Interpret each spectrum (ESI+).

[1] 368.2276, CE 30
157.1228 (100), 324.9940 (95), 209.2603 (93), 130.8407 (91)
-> The ion is C16H34NO8+. Another ion of the same compound would help confirm this. Some main peaks are unassigned, so the spectrum may be mixed. Retention 27.2 min.

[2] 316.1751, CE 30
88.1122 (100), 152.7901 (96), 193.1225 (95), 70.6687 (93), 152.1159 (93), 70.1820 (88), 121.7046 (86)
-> Ion formula probably C15H26NO6+. This scan alone may not settle the call. Some main peaks are unassigned, so the spectrum may be mixed. The spectrum may be mixed. Retention 27.2 min.

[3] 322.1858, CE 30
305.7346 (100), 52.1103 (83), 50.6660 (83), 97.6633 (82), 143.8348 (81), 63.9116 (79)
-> Ion formula probably C14H28NO7+. This scan alone may not settle the call. Some main peaks are unassigned, so the spectrum may be mixed. Retention 27.2 min.

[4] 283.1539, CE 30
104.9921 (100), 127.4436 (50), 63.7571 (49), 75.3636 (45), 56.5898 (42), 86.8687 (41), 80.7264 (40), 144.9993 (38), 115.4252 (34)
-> Ion formula probably C15H23O5+. Another ion of the same compound would help confirm this. Some main peaks are unassigned, so the spectrum may be mixed. Retention 27.2 min.

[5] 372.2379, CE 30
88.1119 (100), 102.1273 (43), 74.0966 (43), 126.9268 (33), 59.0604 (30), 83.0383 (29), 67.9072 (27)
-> Ion formula probably C19H34NO6+. This scan alone may not settle the call. Confidence 0.72. The spectrum may be mixed. Retention 27.2 min.
Assigned peaks: m/z 102.1273 C6H16N+; m/z 88.1119 C5H14N+; m/z 74.0966 C4H12N+

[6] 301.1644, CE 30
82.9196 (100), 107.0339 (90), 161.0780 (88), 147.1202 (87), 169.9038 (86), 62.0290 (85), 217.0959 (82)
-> Ion formula probably C15H25O6+. This scan alone may not settle the call. Some main peaks are unassigned, so the spectrum may be mixed. Retention 27.2 min.

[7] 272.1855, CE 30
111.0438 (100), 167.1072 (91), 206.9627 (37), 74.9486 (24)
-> The ion is C14H26NO4+. This scan alone may not settle the call. Confidence 0.91. The spectrum may be mixed. Retention 27.2 min.
Assigned peaks: m/z 167.1072 C10H15O2+; m/z 111.0438 C6H7O2+

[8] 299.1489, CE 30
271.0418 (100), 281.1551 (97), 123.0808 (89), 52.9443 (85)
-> Ion formula probably C15H23O6+. Another ion of the same compound would help confirm this. Some main peaks are unassigned, so the spectrum may be mixed. The spectrum may be mixed. Retention 27.2 min.

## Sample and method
Acquired on: Thermo Orbitrap ID-X Tribrid
Study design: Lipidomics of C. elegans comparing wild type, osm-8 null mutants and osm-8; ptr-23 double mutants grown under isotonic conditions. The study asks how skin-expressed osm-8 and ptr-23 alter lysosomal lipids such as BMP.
Method: positive mode lipidomics, C18
Run type: pooled QC
Run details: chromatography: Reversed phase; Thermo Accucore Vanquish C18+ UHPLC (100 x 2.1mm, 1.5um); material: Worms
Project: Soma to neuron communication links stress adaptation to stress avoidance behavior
